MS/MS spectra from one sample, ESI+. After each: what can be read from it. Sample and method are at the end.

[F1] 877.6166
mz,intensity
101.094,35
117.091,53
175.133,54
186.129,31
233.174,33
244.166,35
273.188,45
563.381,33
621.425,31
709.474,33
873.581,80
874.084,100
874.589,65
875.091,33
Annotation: No confident formula. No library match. Eluted at 8.5 min.

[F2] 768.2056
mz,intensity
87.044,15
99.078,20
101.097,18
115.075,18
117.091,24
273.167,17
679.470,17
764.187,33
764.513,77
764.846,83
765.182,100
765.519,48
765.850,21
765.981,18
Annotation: Low-mass fragments fit 117.091 C6H13O2+, 115.075 C6H11O2+, 87.044 C4H7O2+. No confident formula. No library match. Eluted at 10.0 min.

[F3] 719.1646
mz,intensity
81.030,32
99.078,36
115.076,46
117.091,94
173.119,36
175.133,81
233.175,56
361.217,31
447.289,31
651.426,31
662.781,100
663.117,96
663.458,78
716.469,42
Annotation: Best ion formula, uncertain: C36H31O16+. A better scan would help confirm this. Much of the strong signal is not assigned to this ion. Eluted at 9.3 min.

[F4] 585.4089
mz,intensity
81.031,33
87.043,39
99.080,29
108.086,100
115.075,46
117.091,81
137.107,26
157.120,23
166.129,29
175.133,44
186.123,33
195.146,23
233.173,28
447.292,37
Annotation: Low-mass fragments fit 137.107 C8H13N2+, 115.075 C6H11O2+, 99.080 C6H11O+, 87.043 C4H7O2+. No confident formula. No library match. Eluted at 8.5 min.

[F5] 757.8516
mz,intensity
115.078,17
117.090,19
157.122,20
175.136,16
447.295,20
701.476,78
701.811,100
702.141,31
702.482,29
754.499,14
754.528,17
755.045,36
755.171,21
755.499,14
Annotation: Low-mass fragments fit 157.122 C9H17O2+. No confident formula. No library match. Eluted at 9.7 min.

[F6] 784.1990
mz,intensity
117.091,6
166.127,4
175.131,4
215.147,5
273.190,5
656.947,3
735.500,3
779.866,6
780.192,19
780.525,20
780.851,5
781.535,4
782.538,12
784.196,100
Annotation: Low-mass fragments fit 117.091 C6H13O2+. No confident formula. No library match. Eluted at 9.9 min.

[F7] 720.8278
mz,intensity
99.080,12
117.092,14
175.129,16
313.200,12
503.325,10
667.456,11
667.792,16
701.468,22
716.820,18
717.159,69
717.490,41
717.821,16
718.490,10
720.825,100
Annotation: Low-mass fragments fit 99.080 C6H11O+. No confident formula. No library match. Eluted at 9.8 min.

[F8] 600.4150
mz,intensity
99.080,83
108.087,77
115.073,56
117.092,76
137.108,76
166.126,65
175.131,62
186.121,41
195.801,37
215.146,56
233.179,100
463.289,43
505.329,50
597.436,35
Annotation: Low-mass fragments fit 137.108 C8H13N2+. No confident formula. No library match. Eluted at 8.5 min.

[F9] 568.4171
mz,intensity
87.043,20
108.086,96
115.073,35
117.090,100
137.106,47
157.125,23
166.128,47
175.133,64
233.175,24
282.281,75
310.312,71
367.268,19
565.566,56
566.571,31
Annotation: Low-mass fragments fit 137.106 C8H13N2+. No confident formula. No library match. Eluted at 8.8 min.

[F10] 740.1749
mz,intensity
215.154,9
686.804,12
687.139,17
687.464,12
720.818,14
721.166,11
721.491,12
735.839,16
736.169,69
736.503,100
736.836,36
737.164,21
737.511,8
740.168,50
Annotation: No confident formula. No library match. Eluted at 10.0 min.

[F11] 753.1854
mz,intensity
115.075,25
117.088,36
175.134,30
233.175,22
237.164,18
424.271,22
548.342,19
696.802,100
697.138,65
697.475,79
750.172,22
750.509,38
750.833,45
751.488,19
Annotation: Low-mass fragments fit 115.075 C6H11O2+. No confident formula. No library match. Eluted at 9.5 min.

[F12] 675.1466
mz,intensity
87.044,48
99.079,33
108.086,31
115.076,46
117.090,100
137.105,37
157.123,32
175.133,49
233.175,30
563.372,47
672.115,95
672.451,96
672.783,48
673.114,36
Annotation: Best ion formula, uncertain: C36H28NaO12+. Much of the strong signal is not assigned to this ion. Eluted at 9.4 min.

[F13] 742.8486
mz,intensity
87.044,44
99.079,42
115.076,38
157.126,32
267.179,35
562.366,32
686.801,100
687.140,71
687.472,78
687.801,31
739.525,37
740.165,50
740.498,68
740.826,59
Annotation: Low-mass fragments fit 115.076 C6H11O2+, 87.044 C4H7O2+. No confident formula. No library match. Eluted at 9.8 min.
